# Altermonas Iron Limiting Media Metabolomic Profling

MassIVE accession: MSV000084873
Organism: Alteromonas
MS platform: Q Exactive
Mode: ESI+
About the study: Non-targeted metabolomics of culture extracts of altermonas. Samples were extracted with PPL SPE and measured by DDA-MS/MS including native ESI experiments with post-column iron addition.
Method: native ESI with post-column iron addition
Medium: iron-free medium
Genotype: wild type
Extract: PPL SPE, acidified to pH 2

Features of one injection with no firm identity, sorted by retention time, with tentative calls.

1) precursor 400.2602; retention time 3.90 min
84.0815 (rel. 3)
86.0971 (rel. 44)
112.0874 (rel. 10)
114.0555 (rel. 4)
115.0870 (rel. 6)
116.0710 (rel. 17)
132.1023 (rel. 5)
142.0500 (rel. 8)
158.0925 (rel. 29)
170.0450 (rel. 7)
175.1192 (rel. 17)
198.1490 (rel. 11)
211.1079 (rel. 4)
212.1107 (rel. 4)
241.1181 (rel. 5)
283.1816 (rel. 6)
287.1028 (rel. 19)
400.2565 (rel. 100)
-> Fragments with one fitting formula: 158.0925 C6H12N3O2+, 116.0710 C5H10NO2+, 86.0971 C5H12N+. Often a marker: 86.0971 (leucine or isoleucine immonium); isomers are possible.

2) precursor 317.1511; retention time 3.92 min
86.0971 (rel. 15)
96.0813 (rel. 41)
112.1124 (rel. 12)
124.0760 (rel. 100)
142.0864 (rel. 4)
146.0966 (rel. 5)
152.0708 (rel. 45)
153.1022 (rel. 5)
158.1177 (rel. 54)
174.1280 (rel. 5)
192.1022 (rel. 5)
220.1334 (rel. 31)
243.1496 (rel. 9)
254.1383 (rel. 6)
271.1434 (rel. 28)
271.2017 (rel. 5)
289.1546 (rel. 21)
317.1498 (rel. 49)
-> Formula candidates: C17H21N2O4+ (score 0.73, explains 97%). Top candidate: [M+H]+ of C17H20N2O4. Under C17H21N2O4+: assigned ions: 158.1177 C8H16NO2+, 152.0708 C8H10NO2+, 124.0760 C7H10NO+.

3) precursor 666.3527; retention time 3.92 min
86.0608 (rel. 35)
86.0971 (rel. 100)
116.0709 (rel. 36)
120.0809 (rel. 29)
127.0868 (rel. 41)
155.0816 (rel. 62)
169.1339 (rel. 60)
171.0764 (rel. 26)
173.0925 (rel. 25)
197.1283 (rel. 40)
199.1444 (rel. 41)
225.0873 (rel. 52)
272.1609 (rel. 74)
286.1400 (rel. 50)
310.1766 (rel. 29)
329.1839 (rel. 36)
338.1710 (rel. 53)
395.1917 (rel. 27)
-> Fragments with one fitting formula: 169.1339 C9H17N2O+, 155.0816 C7H11N2O2+, 86.0971 C5H12N+. Often a marker: 86.0971 (leucine or isoleucine immonium); isomers are possible.

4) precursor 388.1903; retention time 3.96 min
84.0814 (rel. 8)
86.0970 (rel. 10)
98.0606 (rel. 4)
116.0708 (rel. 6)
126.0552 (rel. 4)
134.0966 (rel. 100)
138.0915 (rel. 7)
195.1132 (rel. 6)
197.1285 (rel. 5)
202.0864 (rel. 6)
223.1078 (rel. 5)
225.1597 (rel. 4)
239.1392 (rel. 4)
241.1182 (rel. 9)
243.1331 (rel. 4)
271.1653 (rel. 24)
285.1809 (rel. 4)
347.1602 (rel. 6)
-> Formula candidates: C17H30N3O5S+ (score 0.75, explains 96%). Top candidate: [M+H]+ of C17H29N3O5S. Under C17H30N3O5S+: main product ions: 271.1653 C13H23N2O4+, 241.1182 C11H17N2O4+, 138.0915 C8H12NO+, 134.0966 C9H12N+, 86.0970 C5H12N+, 84.0814 C5H10N+.

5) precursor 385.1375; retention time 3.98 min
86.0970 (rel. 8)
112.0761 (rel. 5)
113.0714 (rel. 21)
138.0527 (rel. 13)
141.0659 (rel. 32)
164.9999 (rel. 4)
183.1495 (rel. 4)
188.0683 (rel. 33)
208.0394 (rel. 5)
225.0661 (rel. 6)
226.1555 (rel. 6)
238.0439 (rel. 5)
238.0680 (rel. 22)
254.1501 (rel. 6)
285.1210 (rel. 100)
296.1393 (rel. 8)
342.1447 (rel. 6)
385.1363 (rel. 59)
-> Ion C18H22N2NaO6+, likely [M+Na]+ of C18H22N2O6; structure open. Another ion of the same compound would help confirm this.

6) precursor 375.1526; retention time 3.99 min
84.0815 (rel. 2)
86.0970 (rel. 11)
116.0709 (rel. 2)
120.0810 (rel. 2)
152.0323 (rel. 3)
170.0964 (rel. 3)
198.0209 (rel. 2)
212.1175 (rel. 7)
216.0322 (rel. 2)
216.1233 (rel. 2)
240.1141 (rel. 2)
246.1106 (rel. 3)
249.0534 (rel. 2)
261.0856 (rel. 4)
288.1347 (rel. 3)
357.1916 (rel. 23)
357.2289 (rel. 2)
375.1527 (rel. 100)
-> Precursor loses C5H7NO3 to 246.1106. The ion is C17H24N2NaO6+. Another ion of the same compound would help confirm this.

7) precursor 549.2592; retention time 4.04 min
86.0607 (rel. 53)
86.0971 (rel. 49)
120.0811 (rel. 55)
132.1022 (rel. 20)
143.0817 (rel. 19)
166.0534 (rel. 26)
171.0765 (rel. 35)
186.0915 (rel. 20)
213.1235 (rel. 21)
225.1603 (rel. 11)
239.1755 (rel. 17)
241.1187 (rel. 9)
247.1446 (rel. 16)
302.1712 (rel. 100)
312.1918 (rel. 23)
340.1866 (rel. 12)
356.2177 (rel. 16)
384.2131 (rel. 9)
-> Fragments with one fitting formula: 120.0811 C8H10N+, 86.0971 C5H12N+, 86.0607 C4H8NO+. Often a marker: 120.0811 (phenylalanine immonium), 86.0971 (leucine or isoleucine immonium); isomers are possible. Formula candidates: C23H41N4O9S+ (score 0.11, explains 100%).

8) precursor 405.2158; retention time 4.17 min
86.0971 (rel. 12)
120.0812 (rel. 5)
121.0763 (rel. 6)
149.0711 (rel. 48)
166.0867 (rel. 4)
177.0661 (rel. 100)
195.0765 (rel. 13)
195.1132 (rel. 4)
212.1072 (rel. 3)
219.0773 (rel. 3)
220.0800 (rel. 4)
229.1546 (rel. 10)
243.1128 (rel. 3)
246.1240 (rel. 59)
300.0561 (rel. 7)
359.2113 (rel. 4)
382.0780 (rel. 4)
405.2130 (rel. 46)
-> Assigned ions: 246.1240 C13H16N3O2+, 177.0661 C9H9N2O2+, 149.0711 C8H9N2O+. Ion C20H29N4O5+, likely [M+H]+ of C20H28N4O5; structure open.

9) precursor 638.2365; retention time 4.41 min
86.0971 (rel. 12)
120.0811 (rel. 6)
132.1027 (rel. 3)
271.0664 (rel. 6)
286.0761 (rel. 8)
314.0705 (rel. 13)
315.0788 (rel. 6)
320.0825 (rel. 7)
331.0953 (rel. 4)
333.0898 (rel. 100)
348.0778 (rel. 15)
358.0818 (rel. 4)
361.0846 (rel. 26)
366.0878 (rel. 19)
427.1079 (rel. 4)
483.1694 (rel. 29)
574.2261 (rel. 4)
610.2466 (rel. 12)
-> Fragments with one fitting formula: 120.0811 C8H10N+, 86.0971 C5H12N+.

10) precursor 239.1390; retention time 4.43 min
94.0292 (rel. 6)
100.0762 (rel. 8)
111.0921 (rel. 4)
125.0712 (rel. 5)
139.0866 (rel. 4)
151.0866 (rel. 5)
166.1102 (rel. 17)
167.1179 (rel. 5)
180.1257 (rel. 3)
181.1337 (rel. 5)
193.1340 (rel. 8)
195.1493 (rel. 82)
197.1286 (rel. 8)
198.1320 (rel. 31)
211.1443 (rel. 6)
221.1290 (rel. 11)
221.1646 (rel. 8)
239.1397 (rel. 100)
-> Precursor loses H2O to 221.1290, CO2 to 195.1493, CH2O2 to 193.1340. Assigned ions: 221.1290 C12H17N2O2+, 197.1286 C10H17N2O2+, 195.1493 C11H19N2O+, 193.1340 C11H17N2O+. Best ion formula, uncertain: C12H19N2O3+.

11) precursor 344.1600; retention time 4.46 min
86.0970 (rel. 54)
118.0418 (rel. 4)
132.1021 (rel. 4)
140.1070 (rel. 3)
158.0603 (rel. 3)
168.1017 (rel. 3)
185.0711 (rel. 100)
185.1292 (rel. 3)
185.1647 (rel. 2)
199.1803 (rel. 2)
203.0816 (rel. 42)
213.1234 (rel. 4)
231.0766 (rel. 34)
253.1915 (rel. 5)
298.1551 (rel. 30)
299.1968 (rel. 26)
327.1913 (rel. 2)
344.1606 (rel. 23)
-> Precursor loses CH2O2 to 298.1551. Assigned ions: 203.0816 C11H11N2O2+, 185.0711 C11H9N2O+, 86.0970 C5H12N+. Ion C18H22N3O4+, likely [M+H]+ of C18H21N3O4; structure open.

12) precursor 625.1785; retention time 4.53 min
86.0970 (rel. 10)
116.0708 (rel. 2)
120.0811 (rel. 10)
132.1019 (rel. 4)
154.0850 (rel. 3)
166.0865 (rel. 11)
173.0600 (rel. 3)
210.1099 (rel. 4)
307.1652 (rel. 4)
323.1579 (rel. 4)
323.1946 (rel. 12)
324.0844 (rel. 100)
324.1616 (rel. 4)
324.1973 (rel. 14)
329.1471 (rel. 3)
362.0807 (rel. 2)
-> Fragments with one fitting formula: 120.0811 C8H10N+, 86.0970 C5H12N+.

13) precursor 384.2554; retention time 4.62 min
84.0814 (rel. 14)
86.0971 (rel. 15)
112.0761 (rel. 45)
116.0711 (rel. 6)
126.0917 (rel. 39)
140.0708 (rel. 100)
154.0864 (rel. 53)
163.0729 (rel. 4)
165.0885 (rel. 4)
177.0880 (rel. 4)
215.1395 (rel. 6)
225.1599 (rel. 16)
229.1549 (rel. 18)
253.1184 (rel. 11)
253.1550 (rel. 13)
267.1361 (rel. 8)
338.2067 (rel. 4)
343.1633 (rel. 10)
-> Fragments with one fitting formula: 154.0864 C8H12NO2+, 140.0708 C7H10NO2+, 112.0761 C6H10NO+. Formula candidates: C24H34NO3+ (score 0.22, explains 53%).

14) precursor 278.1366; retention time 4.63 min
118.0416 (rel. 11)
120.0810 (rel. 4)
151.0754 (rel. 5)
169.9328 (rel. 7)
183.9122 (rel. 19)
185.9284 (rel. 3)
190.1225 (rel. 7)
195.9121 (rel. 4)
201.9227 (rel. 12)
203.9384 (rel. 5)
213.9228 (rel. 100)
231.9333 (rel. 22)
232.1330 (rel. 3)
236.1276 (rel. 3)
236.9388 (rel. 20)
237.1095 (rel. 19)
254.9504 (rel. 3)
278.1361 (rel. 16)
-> The ion is C13H21NNaO4+. Another ion of the same compound would help confirm this. Much of the strong signal is not assigned to this ion.

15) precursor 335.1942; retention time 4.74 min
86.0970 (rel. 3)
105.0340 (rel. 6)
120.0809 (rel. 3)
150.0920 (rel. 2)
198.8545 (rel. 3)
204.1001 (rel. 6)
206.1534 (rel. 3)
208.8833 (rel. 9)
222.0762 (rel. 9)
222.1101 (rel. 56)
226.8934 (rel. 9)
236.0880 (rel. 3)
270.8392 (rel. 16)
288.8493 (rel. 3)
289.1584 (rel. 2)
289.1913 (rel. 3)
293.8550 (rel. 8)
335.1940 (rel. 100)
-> Ion C16H28N2NaO4+, likely [M+Na]+ of C16H28N2O4; structure open. Another ion of the same compound would help confirm this.

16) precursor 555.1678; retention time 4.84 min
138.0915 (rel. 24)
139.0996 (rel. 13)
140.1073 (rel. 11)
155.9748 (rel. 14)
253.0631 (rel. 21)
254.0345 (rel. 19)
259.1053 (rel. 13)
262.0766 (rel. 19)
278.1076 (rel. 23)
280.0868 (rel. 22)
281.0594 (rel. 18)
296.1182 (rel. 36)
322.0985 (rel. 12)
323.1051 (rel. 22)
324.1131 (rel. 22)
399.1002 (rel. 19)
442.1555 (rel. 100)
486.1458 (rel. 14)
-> Fragments with one fitting formula: 140.1073 C8H14NO+, 138.0915 C8H12NO+.

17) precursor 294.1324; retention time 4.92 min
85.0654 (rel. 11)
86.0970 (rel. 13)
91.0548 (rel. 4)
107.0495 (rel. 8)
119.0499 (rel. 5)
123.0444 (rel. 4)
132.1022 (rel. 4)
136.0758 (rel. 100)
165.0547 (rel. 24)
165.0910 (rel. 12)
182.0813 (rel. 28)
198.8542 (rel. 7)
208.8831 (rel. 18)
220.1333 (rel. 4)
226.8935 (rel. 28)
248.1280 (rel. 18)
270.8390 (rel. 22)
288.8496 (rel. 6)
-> Precursor loses CH2O2 to 248.1280. Best ion formula, uncertain: C15H20NO5+. A better scan would help confirm this.

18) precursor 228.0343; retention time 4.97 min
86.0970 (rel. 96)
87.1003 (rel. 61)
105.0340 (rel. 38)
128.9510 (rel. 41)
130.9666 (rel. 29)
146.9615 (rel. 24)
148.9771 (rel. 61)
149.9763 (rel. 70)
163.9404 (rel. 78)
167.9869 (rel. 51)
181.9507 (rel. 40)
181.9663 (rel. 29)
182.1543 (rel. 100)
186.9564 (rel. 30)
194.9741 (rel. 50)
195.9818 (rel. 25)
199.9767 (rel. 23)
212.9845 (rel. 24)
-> No annotation.

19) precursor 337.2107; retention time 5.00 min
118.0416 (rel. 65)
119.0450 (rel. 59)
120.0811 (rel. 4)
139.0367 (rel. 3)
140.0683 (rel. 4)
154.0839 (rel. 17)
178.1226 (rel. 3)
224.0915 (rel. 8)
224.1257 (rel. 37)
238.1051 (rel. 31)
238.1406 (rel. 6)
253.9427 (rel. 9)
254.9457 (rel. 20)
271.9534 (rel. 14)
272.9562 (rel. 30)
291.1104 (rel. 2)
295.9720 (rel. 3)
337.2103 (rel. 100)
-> Ion C16H30N2NaO4+, likely [M+Na]+ of C16H30N2O4; structure open. A better scan would help confirm this.

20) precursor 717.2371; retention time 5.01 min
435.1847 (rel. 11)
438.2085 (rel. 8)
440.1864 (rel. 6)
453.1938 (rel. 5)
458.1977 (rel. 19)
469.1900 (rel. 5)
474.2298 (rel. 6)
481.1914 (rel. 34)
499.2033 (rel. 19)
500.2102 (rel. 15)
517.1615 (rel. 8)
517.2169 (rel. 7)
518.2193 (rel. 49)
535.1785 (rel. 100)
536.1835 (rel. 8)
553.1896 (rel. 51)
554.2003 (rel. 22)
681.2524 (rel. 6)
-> Assigned ions: 535.1785 C24H32NaO12+, 499.2033 C20H35O14+, 453.1938 C17H34NaO12+. Best ion formula, uncertain: C33H42NaO16+.

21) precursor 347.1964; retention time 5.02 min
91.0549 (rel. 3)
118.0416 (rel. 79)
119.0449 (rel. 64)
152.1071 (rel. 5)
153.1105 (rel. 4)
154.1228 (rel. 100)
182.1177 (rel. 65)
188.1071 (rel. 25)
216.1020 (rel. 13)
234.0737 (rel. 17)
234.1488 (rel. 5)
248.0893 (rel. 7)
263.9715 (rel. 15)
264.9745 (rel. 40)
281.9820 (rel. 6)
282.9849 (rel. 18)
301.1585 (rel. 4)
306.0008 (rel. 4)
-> Ion C19H27N2O4+, likely [M+H]+ of C19H26N2O4; structure open.

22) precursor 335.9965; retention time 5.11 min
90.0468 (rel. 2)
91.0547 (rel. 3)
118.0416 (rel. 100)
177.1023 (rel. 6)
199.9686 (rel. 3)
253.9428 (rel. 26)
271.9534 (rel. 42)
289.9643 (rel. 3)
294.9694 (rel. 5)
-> Formula candidates: C9H12N3O5P2S+ (score 0.11, explains 76%).

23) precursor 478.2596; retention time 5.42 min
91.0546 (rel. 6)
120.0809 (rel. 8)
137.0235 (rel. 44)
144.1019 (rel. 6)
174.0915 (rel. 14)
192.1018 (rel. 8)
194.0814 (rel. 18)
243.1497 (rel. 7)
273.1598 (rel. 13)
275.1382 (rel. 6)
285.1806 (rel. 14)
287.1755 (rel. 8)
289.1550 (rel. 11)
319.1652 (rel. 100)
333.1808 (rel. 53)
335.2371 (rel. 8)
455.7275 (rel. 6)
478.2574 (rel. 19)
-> Fragments with one fitting formula: 144.1019 C7H14NO2+, 120.0809 C8H10N+, 91.0546 C7H7+.

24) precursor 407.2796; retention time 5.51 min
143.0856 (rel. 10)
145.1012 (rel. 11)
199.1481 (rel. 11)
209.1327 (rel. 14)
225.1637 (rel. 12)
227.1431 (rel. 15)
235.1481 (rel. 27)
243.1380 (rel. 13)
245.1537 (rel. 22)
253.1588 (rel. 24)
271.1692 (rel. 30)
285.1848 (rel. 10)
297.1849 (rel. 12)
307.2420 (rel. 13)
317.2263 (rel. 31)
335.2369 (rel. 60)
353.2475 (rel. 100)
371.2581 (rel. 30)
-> Precursor loses 2 H2O to 371.2581, 3 H2O to 353.2475. Fragments: 353.2475 C24H33O2+, 335.2369 C24H31O+, 317.2263 C24H29+. Tentatively 7-Ketodeoxycholic acid, CC(CCC(=O)O)C1CCC2C3C(=O)CC4CC(O)CCC4(C)C3CC(O)C12C (C24H38O5, [M+H]+).
Structure candidates for C24H38O5 [M+H]+, most likely first: 7-Ketodeoxycholic acid, CC(CCC(=O)O)C1CCC2C3C(=O)CC4CC(O)CCC4(C)C3CC(O)C12C: 50% | CC(CCC(=O)O)C1CC(=O)C2C3CCC4CC(O)CCC4(C)C3CC(O)C12C: 9% | CC(CCC(=O)O)C1CCC2C3C(=O)CC4CC(O)CCC4(C)C3C(O)CC12C: 4% | not listed: 37%

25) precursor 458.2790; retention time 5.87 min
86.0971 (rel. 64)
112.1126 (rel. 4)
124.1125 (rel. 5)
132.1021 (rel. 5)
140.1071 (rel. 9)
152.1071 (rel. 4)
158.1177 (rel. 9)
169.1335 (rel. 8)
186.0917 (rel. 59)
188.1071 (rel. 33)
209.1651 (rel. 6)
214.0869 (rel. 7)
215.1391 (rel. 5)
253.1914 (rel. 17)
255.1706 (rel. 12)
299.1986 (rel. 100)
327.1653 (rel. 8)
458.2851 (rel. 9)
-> Fragments with one fitting formula: 158.1177 C8H16NO2+, 140.1071 C8H14NO+, 86.0971 C5H12N+. Often a marker: 86.0971 (leucine or isoleucine immonium); isomers are possible.
